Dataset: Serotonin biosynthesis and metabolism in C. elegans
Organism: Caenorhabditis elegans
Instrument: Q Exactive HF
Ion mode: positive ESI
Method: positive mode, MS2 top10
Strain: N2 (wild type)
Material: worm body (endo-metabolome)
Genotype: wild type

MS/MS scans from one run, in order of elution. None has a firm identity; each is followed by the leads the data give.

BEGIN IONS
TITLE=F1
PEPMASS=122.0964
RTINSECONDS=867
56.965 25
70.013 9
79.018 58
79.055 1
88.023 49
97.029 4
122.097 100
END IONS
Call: Ion formula probably C8H12N+. This spectrum alone may not be enough to confirm it. Much of the strong signal is not assigned to this ion.

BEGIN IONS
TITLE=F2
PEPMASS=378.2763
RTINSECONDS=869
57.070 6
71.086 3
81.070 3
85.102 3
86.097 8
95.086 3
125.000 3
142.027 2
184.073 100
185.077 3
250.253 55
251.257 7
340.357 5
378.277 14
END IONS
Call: Small ions: 86.097 C5H12N+, 57.070 C4H9+. Tentative formulas, best first: C19H41NO4P+, score 0.09. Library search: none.

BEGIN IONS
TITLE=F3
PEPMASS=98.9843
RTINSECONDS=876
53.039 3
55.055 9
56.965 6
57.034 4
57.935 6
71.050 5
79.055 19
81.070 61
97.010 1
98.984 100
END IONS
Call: Ion formula probably H4O4P+. May be an in-source fragment.

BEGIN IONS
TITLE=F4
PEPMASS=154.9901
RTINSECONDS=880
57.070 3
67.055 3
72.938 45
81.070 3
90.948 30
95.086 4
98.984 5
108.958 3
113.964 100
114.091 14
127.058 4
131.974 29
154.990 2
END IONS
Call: Likely inorganic or metal-containing ion. (p = 0.80)

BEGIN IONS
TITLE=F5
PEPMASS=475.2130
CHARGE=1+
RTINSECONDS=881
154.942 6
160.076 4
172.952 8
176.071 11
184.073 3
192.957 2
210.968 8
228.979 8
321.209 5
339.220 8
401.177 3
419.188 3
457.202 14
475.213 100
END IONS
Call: Precursor loses H2O to 457.202. No confident formula. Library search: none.

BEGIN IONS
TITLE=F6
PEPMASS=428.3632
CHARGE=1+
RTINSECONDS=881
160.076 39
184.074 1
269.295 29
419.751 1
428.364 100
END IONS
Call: Ion formula probably C27H46N3O+. (p = 0.63).
Peak formulas, by exact mass: 160.076 C10H10NO+ | 269.295 C17H37N2+ (loss of C10H9NO) | 428.364 C27H46N3O+ precursor

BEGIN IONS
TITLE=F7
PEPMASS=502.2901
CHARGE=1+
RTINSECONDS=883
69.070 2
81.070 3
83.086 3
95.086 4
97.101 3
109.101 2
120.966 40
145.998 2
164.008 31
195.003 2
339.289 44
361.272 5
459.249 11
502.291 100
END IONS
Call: C23H46NNaO7P+; most likely C23H46NO7P as [M+Na]+. No structure assigned. (p = 1.00).
Peak formulas, by exact mass: 69.070 C5H9+ | 81.070 C6H9+ | 83.086 C6H11+ | 95.086 C7H11+ | 97.101 C7H13+ | 109.101 C8H13+ | 145.998 C2H6NNaO3P+ | 164.008 C2H8NNaO4P+ | 195.003 C3H9NaO6P+ | 339.289 C21H39O3+ (loss of C2H7NNaO4P) | 361.272 C21H38NaO3+ (loss of C2H8NO4P) | 459.249 C21H41NaO7P+ (loss of C2H5N) | 502.291 C23H46NNaO7P+ precursor

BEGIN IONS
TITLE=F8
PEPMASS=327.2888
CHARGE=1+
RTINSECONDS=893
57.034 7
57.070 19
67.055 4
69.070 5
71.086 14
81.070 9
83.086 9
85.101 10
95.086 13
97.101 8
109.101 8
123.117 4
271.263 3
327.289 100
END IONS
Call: A weak lead: MG 17:0, C20H40O4, [M+H-H2O]+. (p = 0.67).
Peak formulas, by exact mass: 57.034 C3H5O+ | 57.070 C4H9+ | 67.055 C5H7+ | 69.070 C5H9+ | 71.086 C5H11+ | 81.070 C6H9+ | 83.086 C6H11+ | 85.101 C6H13+ | 95.086 C7H11+ | 97.101 C7H13+ | 109.101 C8H13+ | 123.117 C9H15+ | 271.263 C17H35O2+ (loss of C3H4O) | 327.289 C20H39O3+ precursor

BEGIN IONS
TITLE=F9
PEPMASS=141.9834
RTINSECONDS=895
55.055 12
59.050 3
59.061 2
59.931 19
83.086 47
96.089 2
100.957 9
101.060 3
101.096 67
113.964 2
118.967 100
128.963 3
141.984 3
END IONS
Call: Likely inorganic or metal-containing ion. (p = 0.80)

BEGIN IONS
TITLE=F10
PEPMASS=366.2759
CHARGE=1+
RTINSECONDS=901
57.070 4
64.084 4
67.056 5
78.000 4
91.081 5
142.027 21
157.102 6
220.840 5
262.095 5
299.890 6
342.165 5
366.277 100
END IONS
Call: Ion formula probably C18H41NO4P+. A better scan would help confirm this.

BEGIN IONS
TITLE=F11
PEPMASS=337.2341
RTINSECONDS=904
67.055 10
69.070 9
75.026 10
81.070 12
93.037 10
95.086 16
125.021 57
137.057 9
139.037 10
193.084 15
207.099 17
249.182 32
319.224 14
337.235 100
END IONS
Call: Precursor loses H2O to 319.224. Small ions: 95.086 C7H11+, 81.070 C6H9+, 69.070 C5H9+, 67.055 C5H7+. Tentative formulas, best first: C18H34NaO4+, score 0.10. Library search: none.

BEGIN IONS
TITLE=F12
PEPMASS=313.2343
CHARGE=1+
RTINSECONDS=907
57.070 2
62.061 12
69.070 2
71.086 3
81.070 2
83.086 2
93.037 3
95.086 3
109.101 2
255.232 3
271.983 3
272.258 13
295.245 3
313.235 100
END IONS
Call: Small ions: 109.101 C8H13+, 95.086 C7H11+, 83.086 C6H11+, 81.070 C6H9+, 71.086 C5H11+, 69.070 C5H9+, 62.061 C2H8NO+, 57.070 C4H9+. No confident formula. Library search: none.

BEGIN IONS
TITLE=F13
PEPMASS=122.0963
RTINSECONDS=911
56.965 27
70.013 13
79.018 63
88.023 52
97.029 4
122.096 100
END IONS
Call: Ion formula probably C8H12N+. This spectrum alone may not be enough to confirm it. Much of the strong signal is not assigned to this ion.

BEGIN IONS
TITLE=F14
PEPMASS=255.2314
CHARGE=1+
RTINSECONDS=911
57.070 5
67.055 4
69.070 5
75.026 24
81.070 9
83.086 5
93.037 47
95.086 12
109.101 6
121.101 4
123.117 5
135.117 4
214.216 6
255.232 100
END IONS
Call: The ion is C16H31O2+. Another ion of the same compound would help confirm this.

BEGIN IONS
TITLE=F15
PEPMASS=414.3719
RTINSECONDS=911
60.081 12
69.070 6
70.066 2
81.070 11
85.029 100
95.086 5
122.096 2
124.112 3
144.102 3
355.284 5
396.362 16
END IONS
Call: Precursor loses H2O to 396.362. Small ions: 85.029 C4H5O2+, 81.070 C6H9+, 69.070 C5H9+, 60.081 C3H10N+. No confident formula. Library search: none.

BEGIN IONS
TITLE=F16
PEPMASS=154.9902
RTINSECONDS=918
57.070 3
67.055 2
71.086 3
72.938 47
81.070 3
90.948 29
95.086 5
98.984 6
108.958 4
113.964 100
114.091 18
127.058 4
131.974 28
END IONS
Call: Likely inorganic or metal-containing ion. (p = 0.80)

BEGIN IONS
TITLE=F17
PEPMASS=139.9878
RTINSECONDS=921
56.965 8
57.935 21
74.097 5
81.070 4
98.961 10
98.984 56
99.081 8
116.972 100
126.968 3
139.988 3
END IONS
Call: Likely inorganic or metal-containing ion. (p = 0.80)

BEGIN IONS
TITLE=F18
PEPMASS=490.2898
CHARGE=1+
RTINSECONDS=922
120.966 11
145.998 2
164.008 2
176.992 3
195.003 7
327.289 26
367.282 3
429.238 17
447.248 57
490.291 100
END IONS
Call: A weak lead: LPE 17:0, C22H46NO7P, [M+Na]+. (p = 0.97).
Peak formulas, by exact mass: 145.998 C2H6NNaO3P+ | 176.992 C3H7NaO5P+ | 195.003 C3H9NaO6P+ | 327.289 C20H39O3+ (loss of C2H7NNaO4P) | 367.282 C20H40NaO4+ (loss of C2H6NO3P) | 429.238 C20H39NaO6P+ (loss of C2H7NO) | 447.248 C20H41NaO7P+ (loss of C2H5N) | 490.291 C22H46NNaO7P+ precursor

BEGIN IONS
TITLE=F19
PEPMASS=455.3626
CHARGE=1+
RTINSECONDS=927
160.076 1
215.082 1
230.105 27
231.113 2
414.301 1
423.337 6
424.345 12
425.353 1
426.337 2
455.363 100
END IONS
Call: Precursor loses CH4O to 423.337. Tentative formulas, best first: C29H47N2O2+, score 0.80. Top candidate: [M+H]+ of C29H46N2O2. Under C29H47N2O2+: main product ions: 426.337 C28H44NO2+, 423.337 C28H43N2O+, 231.113 C13H15N2O2+, 215.082 C12H11N2O2+. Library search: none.

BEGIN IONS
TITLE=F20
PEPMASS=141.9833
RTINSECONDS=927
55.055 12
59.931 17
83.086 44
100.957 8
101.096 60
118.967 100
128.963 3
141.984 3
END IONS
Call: Likely inorganic or metal-containing ion. (p = 0.80)

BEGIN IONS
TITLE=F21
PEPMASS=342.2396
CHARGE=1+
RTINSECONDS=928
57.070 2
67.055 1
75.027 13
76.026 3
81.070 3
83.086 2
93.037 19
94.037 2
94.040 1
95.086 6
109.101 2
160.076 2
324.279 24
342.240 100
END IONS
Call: The ion is C20H33NNaO2+. Another ion of the same compound would help confirm this.

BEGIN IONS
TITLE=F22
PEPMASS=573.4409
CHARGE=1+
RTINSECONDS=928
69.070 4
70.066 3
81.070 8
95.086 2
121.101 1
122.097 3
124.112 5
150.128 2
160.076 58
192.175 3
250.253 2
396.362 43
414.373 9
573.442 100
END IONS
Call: Ion formula probably C38H57N2O2+. (p = 0.69).
Peak formulas, by exact mass: 69.070 C5H9+ | 70.066 C4H8N+ | 81.070 C6H9+ | 122.097 C8H12N+ | 124.112 C8H14N+ | 160.076 C10H10NO+ | 192.175 C13H22N+ | 396.362 C28H46N+ (loss of C10H11NO2) | 414.373 C28H48NO+ (loss of C10H9NO) | 573.442 C38H57N2O2+ precursor

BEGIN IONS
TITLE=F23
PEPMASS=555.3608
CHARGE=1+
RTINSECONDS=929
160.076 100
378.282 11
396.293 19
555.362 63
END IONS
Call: Tentative formulas, best first: C33H51N2O3S+, score 0.09. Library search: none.

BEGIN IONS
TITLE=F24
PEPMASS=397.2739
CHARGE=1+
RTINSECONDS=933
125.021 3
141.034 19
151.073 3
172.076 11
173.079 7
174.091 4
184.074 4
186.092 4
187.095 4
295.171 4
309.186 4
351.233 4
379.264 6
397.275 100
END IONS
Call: Precursor loses H2O to 379.264, C2H6O to 351.233. No confident formula. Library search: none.

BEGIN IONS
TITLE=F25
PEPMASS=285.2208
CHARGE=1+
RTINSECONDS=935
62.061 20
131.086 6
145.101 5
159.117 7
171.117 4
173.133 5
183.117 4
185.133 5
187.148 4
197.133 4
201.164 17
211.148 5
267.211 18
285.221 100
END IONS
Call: The ion is C20H29O+. (p = 1.00).
Peak formulas, by exact mass: 131.086 C10H11+ (loss of C10H18O) | 145.101 C11H13+ (loss of C9H16O) | 159.117 C12H15+ (loss of C8H14O) | 171.117 C13H15+ (loss of C7H14O) | 173.133 C13H17+ (loss of C7H12O) | 183.117 C14H15+ (loss of C6H14O) | 185.133 C14H17+ (loss of C6H12O) | 187.148 C14H19+ (loss of C6H10O) | 197.133 C15H17+ (loss of C5H12O) | 201.164 C15H21+ (loss of C5H8O) | 211.148 C16H19+ (loss of C4H10O) | 267.211 C20H27+ (loss of H2O) | 285.221 C20H29O+ precursor

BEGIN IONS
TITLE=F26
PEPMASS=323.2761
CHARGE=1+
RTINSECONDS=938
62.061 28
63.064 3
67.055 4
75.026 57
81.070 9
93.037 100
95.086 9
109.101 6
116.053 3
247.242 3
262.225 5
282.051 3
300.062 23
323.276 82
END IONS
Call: Ion formula probably C20H36NO2+. What was isolated is the M+1 isotope of that ion.

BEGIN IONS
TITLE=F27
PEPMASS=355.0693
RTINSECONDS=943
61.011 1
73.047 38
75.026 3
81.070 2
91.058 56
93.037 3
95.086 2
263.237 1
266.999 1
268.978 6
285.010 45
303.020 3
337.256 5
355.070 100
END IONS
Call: Likely siloxane background ion. (p = 0.95)

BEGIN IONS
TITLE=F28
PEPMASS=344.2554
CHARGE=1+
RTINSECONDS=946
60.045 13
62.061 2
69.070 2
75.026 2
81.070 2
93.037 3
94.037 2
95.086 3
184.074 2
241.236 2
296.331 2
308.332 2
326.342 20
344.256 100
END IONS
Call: The ion is C20H35NNaO2+. Another ion of the same compound would help confirm this.

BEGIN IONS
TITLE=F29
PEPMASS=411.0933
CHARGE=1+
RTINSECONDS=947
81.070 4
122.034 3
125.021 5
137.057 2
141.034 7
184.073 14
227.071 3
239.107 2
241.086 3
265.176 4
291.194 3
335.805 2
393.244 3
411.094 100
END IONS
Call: Small ions: 81.070 C6H9+. No confident formula. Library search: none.
